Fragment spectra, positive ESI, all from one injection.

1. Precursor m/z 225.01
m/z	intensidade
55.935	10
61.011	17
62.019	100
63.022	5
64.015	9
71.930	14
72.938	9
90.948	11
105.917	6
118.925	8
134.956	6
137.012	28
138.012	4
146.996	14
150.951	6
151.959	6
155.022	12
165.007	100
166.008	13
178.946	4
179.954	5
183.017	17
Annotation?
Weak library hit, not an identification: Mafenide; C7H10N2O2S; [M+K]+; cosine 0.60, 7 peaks. Formula: undetermined. Retention time: 1.0 min.

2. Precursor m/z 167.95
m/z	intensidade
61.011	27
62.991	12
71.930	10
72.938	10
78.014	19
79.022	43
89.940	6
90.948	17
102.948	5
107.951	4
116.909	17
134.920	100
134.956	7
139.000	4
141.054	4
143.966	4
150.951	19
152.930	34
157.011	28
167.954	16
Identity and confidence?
Reads as inorganic or metal-containing ion. Retention time: 1.0 min.

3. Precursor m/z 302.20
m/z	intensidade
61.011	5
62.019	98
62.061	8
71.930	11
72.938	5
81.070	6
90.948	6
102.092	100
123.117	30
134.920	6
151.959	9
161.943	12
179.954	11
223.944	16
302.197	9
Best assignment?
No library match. Formula: undetermined. Fragments with one fitting formula: 123.117 C9H15+, 102.092 C5H12NO+, 81.070 C6H9+, 62.061 C2H8NO+. Retention time: 1.0 min.

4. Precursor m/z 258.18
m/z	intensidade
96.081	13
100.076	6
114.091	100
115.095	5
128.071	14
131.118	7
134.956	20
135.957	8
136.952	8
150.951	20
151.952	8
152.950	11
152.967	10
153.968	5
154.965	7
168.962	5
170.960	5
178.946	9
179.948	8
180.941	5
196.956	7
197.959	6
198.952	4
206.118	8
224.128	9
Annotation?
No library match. Formula: undetermined. Fragments with one fitting formula: 131.118 C6H15N2O+, 128.071 C6H10NO2+, 114.091 C6H12NO+, 100.076 C5H10NO+, 96.081 C6H10N+. Retention time: 1.0 min.

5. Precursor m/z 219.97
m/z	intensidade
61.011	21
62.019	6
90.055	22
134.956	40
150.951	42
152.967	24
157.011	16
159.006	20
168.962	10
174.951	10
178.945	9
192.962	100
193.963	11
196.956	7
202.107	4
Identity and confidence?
Reads as inorganic or metal-containing ion. Retention time: 1.0 min.

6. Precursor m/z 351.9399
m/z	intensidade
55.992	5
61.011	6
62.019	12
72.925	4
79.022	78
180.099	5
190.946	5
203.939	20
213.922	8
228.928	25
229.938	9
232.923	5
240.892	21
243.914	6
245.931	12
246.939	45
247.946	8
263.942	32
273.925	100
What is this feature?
Reads as inorganic or metal-containing ion. Retention time: 0.9 min.

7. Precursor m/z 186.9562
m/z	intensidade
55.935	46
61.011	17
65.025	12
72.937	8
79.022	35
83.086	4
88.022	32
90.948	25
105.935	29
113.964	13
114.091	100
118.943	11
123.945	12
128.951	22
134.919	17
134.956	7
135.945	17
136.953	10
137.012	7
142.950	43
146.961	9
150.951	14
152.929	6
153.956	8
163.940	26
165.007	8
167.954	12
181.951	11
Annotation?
Reads as inorganic or metal-containing ion. Retention time: 1.1 min.

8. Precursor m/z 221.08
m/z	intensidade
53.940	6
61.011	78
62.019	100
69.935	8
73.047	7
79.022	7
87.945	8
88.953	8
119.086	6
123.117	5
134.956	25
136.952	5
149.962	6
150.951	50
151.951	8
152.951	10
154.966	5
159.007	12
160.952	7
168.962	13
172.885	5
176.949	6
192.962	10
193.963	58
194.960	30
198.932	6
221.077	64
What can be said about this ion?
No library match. Formula: undetermined. Fragments with one fitting formula: 119.086 C9H11+. Retention time: 1.0 min.

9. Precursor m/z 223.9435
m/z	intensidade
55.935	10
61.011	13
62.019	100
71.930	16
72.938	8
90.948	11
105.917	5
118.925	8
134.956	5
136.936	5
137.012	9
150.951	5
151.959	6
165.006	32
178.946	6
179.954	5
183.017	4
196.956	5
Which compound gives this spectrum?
Reads as inorganic or metal-containing ion. Retention time: 1.0 min.

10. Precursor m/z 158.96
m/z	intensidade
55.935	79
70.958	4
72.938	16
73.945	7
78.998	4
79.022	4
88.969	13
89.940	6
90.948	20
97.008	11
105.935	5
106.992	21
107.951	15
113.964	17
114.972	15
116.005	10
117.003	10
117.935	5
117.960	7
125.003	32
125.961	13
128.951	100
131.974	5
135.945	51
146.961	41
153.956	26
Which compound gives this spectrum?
Reads as inorganic or metal-containing ion. Retention time: 0.9 min.

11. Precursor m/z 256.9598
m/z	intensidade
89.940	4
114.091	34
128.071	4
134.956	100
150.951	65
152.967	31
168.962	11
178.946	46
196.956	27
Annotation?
Reads as inorganic or metal-containing ion. Retention time: 1.0 min.

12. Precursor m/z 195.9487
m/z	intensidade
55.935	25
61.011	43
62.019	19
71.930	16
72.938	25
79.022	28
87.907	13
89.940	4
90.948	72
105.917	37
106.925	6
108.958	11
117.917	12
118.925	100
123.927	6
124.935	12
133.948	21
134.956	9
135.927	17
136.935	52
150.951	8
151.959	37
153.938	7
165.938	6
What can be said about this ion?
Reads as inorganic or metal-containing ion. Retention time: 1.0 min.

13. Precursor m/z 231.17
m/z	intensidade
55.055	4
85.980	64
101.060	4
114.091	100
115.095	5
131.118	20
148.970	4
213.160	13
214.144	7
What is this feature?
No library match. Formula: undetermined. Fragments with one fitting formula: 131.118 C6H15N2O+, 114.091 C6H12NO+. Retention time: 1.0 min.

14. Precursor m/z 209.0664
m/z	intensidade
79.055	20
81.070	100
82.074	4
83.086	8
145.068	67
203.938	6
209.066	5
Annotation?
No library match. Formula: undetermined. Retention time: 1.0 min.

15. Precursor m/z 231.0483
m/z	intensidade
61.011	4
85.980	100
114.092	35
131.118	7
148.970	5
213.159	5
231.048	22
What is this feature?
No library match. Formula: undetermined. Retention time: 1.0 min.

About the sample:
Sample origin: Euphorbiaceae
Acquired on: Q-Exactive Plus
Preparation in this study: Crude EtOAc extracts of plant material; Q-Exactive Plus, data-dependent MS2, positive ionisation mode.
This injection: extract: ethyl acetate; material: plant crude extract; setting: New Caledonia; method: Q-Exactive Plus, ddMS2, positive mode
Title: New Caledonian Euphorbiaceae part1
Repository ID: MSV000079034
